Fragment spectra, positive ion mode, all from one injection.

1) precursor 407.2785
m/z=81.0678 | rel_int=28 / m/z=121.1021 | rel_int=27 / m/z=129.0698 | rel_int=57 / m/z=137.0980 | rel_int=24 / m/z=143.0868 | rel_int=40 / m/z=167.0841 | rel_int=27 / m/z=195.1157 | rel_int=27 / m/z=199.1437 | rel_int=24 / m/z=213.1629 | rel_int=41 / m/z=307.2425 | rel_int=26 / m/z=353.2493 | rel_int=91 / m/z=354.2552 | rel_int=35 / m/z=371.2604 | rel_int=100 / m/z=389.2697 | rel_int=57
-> Composition C24H39O5+; not identified further. Eluted at 2.9 min.

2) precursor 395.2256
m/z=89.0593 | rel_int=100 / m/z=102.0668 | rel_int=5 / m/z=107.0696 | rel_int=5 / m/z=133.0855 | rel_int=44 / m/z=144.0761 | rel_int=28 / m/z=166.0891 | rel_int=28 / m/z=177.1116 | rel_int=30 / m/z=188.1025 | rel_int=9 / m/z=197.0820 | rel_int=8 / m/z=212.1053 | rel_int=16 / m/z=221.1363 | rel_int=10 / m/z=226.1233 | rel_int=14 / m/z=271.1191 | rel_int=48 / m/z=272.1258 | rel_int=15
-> Ion formula probably C18H35O9+. This scan alone may not settle the call. Eluted at 2.5 min.
Annotated peaks: 89.0593 C4H9O2+; 107.0696 C4H11O3+; 133.0855 C6H13O3+; 177.1116 C8H17O4+

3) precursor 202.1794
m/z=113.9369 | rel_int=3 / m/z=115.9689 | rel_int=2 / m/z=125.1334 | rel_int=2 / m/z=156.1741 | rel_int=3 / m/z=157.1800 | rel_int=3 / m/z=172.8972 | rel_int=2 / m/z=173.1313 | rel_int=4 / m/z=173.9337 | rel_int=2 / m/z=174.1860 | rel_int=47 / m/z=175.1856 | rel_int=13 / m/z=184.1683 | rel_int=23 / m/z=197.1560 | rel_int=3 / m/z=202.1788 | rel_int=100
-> Composition C11H24NO2+; not identified further. This scan alone may not settle the call. Eluted at 3.1 min.

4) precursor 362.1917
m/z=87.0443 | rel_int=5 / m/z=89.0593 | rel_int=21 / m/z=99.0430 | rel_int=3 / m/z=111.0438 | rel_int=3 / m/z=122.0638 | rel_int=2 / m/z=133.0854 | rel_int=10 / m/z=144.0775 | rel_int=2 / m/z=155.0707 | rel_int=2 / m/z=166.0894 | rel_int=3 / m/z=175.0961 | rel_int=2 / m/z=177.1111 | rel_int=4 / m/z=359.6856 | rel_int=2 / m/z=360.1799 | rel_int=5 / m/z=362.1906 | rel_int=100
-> Small ions: 133.0854 C6H13O3+, 111.0438 C6H7O2+, 89.0593 C4H9O2+, 87.0443 C4H7O2+. Formula candidates: C15H28N3O7+ (67% of fragment height). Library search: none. Eluted at 2.4 min.

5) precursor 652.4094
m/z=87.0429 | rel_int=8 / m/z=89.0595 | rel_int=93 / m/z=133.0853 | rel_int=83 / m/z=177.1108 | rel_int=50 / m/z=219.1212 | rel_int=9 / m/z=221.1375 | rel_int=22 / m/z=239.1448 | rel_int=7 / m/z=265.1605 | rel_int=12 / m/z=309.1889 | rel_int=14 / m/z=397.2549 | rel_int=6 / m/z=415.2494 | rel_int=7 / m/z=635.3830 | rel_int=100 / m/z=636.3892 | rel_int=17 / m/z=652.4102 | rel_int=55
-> [M+NH4]+ of C28H58O15, probably HO-PEG14-OH, OCCOCCOCCOCCOCCOCCOCCOCCOCCOCCOCCOCCOCCOCCO. Eluted at 2.3 min.
Annotated peaks: 87.0429 C4H7O2+; 89.0595 C4H9O2+ from *CCOCCO; 133.0853 C6H13O3+ from *CCOCCOCCO; 177.1108 C8H17O4+ from *CCOCCOCCOCCO; 219.1212 C10H19O5+; 221.1375 C10H21O5+ from *CCOCCOCCOCCOCCO; 309.1889 C14H29O7+ from *CCOCCOCCOCCOCCOCCOCCO; 635.3830 C28H59O15+ loss of NH3; 652.4102 precursor
Possible structures for C28H58O15 [M+NH4]+ (probability): HO-PEG14-OH, OCCOCCOCCOCCOCCOCCOCCOCCOCCOCCOCCOCCOCCOCCO: 0.83; something else: 0.17

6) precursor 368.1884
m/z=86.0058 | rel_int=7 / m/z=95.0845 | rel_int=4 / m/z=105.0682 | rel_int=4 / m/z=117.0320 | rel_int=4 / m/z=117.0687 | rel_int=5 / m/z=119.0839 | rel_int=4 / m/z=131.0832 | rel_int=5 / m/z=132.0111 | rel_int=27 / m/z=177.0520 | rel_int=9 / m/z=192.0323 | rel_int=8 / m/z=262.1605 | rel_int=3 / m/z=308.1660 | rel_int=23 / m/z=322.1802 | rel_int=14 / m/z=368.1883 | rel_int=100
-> Ion C19H30NO4S+, likely [M+H]+ of C19H29NO4S; structure open. Eluted at 3.2 min.
Annotated peaks: 86.0058 C3H4NS+; 95.0845 C7H11+; 117.0687 C9H9+; 132.0111 C4H6NO2S+; 192.0323 C6H10NO4S+ loss of C13H20; 262.1605 C16H24NS+ loss of C3H6O4; 308.1660 C17H26NO2S+ loss of C2H4O2; 368.1883 precursor

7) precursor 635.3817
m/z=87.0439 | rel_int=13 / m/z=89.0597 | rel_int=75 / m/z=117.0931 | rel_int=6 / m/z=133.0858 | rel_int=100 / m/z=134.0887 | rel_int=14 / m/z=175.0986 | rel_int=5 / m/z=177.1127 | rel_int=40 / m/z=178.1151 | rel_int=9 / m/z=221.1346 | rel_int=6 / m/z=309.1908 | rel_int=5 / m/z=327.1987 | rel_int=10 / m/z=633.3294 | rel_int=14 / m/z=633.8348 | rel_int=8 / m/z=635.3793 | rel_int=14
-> [M+H]+ of C28H58O15, probably HO-PEG14-OH, OCCOCCOCCOCCOCCOCCOCCOCCOCCOCCOCCOCCOCCOCCO. This scan alone may not settle the call. Eluted at 2.2 min.
Annotated peaks: 87.0439 C4H7O2+; 89.0597 C4H9O2+ from *CCOCCO; 133.0858 C6H13O3+ from *CCOCCOCCO; 309.1908 C14H29O7+ from *CCOCCOCCOCCOCCOCCOCCO; 327.1987 C14H31O8+ from *OCCOCCOCCOCCOCCOCCOCCO; 635.3793 precursor
Possible structures for C28H58O15 [M+H]+ (probability): HO-PEG14-OH, OCCOCCOCCOCCOCCOCCOCCOCCOCCOCCOCCOCCOCCOCCO: 0.77; something else: 0.23

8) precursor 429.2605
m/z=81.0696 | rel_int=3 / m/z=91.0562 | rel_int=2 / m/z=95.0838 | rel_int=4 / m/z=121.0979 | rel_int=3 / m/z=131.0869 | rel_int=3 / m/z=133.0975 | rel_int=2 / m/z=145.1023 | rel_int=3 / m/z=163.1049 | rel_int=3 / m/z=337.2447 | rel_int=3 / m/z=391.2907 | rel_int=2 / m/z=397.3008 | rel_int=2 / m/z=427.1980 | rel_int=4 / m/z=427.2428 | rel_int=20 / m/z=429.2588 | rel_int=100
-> Ion formula probably C24H38NaO5+. Eluted at 3.1 min.

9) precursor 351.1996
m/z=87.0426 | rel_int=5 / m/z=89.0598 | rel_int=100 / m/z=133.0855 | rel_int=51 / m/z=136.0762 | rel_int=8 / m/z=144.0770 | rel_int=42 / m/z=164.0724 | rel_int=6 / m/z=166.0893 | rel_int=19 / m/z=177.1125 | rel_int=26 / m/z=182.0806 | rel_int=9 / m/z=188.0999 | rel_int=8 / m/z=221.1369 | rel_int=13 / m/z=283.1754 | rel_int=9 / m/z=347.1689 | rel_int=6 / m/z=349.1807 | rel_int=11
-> Ion formula probably C16H31O8+. This scan alone may not settle the call. Eluted at 2.3 min.
Annotated peaks: 89.0598 C4H9O2+; 133.0855 C6H13O3+; 221.1369 C10H21O5+ loss of C6H10O3

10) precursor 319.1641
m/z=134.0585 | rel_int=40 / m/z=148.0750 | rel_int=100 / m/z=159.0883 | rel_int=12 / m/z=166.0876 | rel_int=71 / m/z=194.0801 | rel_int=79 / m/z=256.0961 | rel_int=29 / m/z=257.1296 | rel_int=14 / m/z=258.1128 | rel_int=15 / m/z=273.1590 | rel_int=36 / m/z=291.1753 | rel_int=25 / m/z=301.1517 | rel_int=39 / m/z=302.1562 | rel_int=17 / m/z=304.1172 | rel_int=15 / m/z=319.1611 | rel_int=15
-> Ion C17H23N2O4+, likely [M+H]+ of C17H22N2O4; structure open. This scan alone may not settle the call. Eluted at 2.6 min.
Annotated peaks: 148.0750 C9H10NO+ loss of C8H13NO3; 194.0801 C10H12NO3+ loss of C7H11NO; 256.0961 C15H14NO3+ loss of C2H9NO; 273.1590 C16H21N2O2+ loss of CH2O2; 319.1611 precursor
Possible structures for C17H22N2O4 [M+H]+ (probability): CCc1c(Cc2[nH]c(C(=O)O)c(C)c2CC)[nH]c(C(=O)O)c1C: 0.12; something else: 0.88

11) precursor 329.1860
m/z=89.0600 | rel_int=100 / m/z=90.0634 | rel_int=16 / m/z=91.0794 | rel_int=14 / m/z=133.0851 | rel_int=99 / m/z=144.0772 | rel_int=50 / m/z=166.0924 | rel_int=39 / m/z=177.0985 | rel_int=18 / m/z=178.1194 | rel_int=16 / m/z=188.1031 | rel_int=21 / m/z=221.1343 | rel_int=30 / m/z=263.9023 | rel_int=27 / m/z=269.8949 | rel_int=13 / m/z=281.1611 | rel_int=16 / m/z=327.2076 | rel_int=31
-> Small ions: 89.0600 C4H9O2+. No formula scored well. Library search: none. Eluted at 2.2 min.

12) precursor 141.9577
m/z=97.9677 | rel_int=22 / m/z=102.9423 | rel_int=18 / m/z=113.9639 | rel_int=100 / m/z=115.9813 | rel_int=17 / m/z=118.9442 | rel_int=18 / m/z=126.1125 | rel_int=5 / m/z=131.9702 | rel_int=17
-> Likely inorganic or metal-containing ion. Eluted at 2.1 min.

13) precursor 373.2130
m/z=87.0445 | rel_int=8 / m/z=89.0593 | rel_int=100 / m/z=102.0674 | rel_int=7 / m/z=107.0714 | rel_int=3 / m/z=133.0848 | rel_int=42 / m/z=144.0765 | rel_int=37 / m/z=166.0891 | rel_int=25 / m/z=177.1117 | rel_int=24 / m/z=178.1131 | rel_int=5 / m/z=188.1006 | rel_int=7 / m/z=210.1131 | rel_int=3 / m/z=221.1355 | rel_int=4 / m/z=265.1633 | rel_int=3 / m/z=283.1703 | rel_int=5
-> Reads as magnesium adduct ion (MgC11H33N4O8+). Eluted at 2.4 min.

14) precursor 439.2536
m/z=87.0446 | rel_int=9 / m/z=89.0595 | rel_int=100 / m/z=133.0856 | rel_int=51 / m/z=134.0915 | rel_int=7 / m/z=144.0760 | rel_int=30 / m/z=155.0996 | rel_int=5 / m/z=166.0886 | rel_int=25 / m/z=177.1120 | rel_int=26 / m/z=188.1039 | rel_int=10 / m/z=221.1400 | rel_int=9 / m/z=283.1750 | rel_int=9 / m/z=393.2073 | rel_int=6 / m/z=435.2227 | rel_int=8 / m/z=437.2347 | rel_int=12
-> Small ions: 144.0760 C5H10N3O2+, 133.0856 C6H13O3+, 89.0595 C4H9O2+. No formula scored well. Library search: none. Eluted at 2.5 min.

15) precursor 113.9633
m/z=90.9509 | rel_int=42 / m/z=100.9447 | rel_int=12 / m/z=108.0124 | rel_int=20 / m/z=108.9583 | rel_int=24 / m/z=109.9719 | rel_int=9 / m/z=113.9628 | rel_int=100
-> Likely inorganic or metal-containing ion. Eluted at 2.1 min.

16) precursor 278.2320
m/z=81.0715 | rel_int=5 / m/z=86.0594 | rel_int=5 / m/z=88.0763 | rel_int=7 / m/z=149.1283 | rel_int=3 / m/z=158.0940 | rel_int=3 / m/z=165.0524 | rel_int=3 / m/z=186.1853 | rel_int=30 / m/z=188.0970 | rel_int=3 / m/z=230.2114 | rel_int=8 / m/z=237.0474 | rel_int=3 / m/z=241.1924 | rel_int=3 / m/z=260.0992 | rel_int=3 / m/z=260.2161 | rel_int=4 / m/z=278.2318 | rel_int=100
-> Ion formula probably C14H32NO4+. Eluted at 2.7 min.
Annotated peaks: 86.0594 C4H8NO+ loss of C10H24O3; 88.0763 C4H10NO+ loss of C10H22O3; 186.1853 C11H24NO+ loss of C3H8O3; 230.2114 C13H28NO2+ loss of CH4O2; 278.2318 precursor

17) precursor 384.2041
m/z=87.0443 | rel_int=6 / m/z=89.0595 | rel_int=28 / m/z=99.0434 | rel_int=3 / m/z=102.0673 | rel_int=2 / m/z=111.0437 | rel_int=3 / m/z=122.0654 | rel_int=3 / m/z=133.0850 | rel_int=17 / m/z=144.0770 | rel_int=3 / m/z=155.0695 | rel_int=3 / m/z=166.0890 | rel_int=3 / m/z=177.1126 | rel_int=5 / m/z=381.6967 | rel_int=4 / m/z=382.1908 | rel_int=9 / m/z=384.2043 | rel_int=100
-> Small ions: 155.0695 C8H11O3+, 111.0437 C6H7O2+, 89.0595 C4H9O2+, 87.0443 C4H7O2+. No formula scored well. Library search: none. Eluted at 2.4 min.

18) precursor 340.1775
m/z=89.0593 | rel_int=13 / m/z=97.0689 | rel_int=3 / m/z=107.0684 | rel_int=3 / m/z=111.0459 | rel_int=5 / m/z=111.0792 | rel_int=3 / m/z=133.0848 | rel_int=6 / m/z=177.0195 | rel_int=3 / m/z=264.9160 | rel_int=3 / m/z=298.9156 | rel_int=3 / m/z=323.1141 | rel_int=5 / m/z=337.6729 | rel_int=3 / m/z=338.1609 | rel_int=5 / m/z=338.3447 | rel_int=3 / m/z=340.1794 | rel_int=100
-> Small ions: 89.0593 C4H9O2+. No formula scored well. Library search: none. Eluted at 2.1 min.

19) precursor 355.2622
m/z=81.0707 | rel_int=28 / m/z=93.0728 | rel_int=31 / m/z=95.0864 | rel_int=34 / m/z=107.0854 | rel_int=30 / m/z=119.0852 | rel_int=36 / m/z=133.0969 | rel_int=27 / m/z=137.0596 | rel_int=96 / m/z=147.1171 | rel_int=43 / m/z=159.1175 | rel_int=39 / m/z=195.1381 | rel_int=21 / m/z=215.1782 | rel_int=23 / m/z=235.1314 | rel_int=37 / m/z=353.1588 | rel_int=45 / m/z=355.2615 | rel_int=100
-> Composition C24H35O2+; not identified further. Possibly formed in the source. Eluted at 2.9 min.

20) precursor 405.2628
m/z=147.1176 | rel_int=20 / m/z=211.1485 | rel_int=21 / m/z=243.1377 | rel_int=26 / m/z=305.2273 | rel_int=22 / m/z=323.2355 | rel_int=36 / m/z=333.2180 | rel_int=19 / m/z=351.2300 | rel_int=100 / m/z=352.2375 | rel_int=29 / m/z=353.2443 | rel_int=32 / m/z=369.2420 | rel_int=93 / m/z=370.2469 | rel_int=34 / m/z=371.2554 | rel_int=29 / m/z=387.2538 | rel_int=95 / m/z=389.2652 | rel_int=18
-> Composition C24H37O5+; not identified further. This scan alone may not settle the call. Eluted at 3.0 min.

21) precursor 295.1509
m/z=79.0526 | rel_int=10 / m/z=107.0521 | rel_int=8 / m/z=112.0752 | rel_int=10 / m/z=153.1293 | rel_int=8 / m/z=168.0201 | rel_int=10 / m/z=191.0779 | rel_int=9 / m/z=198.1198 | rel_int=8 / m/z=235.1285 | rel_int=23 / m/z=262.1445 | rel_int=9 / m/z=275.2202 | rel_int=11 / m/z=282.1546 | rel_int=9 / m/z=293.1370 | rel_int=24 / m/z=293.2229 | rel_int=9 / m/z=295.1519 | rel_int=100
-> Ion formula probably C14H24NaO5+. This scan alone may not settle the call. Eluted at 3.0 min.

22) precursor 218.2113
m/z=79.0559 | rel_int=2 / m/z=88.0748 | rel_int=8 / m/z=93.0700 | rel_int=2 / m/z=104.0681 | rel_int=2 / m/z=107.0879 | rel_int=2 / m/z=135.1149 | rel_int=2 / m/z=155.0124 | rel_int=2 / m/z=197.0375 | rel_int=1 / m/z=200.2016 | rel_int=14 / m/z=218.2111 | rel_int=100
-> Ion C12H28NO2+, likely [M+H]+ of C12H27NO2; structure open. Eluted at 2.5 min.

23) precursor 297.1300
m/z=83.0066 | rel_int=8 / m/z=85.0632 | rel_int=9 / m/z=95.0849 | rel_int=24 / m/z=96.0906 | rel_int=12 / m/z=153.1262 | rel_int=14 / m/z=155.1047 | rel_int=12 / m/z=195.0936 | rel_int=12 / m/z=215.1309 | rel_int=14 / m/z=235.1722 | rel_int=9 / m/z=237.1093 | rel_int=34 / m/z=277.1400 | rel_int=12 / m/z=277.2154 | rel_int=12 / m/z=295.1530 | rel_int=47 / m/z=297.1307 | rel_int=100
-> Ion formula probably C13H22NaO6+. Eluted at 2.9 min.

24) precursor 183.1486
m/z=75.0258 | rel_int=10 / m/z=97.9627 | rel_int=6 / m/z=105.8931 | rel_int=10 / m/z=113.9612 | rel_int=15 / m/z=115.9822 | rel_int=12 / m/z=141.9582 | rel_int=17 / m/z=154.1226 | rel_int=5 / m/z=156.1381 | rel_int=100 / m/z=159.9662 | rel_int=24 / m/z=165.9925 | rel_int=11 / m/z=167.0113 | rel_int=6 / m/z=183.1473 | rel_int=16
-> Ion C10H19N2O+, likely [M+H]+ of C10H18N2O; structure open. Eluted at 2.8 min.
Annotated peaks: 154.1226 C9H16NO+ loss of CH3N; 156.1381 C9H18NO+ loss of HCN; 183.1473 precursor

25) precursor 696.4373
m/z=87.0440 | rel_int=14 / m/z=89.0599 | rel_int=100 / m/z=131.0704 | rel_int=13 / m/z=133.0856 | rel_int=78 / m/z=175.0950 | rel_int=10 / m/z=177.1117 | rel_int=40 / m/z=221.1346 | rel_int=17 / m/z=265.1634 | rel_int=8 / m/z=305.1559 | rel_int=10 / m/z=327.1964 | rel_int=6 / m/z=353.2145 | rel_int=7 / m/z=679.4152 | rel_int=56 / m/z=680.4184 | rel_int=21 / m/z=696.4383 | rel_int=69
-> [M+NH4]+ of C30H62O16, probably HO-PEG15-OH, OCCOCCOCCOCCOCCOCCOCCOCCOCCOCCOCCOCCOCCOCCOCCO. Eluted at 2.4 min.
Annotated peaks: 87.0440 C4H7O2+; 89.0599 C4H9O2+ from *CCOCCO; 131.0704 C6H11O3+; 133.0856 C6H13O3+ from *CCOCCOCCO; 175.0950 C8H15O4+; 177.1117 C8H17O4+ from *CCOCCOCCOCCO; 265.1634 C12H25O6+ from *CCOCCOCCOCCOCCOCCO; 353.2145 C16H33O8+ from *CCOCCOCCOCCOCCOCCOCCOCCO; 696.4383 precursor
Possible structures for C30H62O16 [M+NH4]+ (probability): HO-PEG15-OH, OCCOCCOCCOCCOCCOCCOCCOCCOCCOCCOCCOCCOCCOCCOCCO: 0.74; something else: 0.26

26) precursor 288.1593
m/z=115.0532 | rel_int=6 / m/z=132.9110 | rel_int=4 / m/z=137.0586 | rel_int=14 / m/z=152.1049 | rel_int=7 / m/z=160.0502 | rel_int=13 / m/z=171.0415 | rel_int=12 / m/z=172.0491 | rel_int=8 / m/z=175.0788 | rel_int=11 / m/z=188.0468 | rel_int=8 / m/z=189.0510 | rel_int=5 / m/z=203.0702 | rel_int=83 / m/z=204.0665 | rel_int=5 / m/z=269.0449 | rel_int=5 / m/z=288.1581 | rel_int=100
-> Formula candidates: C17H22NO3+ (36% of fragment height). The first would be C17H21NO3 as [M+H]+. Under C17H22NO3+: peaks explained: 203.0702 C12H11O3+, 137.0586 C8H9O2+, 115.0532 C9H7+. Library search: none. Eluted at 3.2 min.

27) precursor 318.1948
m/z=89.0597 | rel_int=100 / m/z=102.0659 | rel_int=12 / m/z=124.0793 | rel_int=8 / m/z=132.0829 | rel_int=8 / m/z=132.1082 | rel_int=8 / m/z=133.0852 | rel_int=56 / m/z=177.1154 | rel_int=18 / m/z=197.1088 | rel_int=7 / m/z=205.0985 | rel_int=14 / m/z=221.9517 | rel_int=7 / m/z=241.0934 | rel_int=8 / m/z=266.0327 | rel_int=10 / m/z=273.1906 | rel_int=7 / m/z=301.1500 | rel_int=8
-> Small ions: 102.0659 C3H8N3O+, 89.0597 C4H9O2+. No formula scored well. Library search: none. Eluted at 2.2 min.

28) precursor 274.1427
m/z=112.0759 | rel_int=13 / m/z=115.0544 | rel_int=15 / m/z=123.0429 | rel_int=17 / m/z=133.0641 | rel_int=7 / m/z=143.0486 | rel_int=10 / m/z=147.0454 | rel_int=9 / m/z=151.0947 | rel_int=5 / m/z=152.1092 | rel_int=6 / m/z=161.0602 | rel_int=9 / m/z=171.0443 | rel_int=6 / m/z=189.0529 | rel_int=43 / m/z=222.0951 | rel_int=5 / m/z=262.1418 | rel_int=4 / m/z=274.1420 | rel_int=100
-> Ion formula probably C16H20NO3+. This scan alone may not settle the call. Eluted at 3.1 min.

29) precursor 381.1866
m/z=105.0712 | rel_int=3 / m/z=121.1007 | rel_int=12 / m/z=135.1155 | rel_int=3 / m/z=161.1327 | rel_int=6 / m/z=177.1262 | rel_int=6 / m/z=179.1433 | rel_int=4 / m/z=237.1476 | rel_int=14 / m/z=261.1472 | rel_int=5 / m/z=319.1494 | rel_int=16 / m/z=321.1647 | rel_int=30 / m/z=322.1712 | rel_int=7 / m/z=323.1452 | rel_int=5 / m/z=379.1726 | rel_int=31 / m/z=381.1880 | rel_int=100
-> Ion C18H30NaO7+, likely [M+Na]+ of C18H30O7; structure open. Eluted at 3.1 min.
Annotated peaks: 121.1007 C9H13+; 135.1155 C10H15+; 161.1327 C12H17+; 177.1262 C12H17O+; 179.1433 C12H19O+; 237.1476 C14H21O3+ loss of C4H9NaO4; 261.1472 C16H21O3+ loss of C2H9NaO4; 319.1494 C16H24NaO5+ loss of C2H6O2; 321.1647 C16H26NaO5+ loss of C2H4O2; 323.1452 C15H24NaO6+ loss of C3H6O; 381.1880 precursor
Possible structures for C18H30O7 [M+Na]+ (probability): 2-[6-(2,4-diacetyloxybutyl)-3-methyloxan-2-yl]ethyl acetate, CC(=O)OCCC(CC1CCC(C)C(CCOC(C)=O)O1)OC(C)=O: 0.16; something else: 0.84

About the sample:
Organism: Homo sapiens
Mass spectrometer: maXis
Run details: treatment: diet with fewer than 10 types of plants; method: maXis QTOF LC-MS
Project: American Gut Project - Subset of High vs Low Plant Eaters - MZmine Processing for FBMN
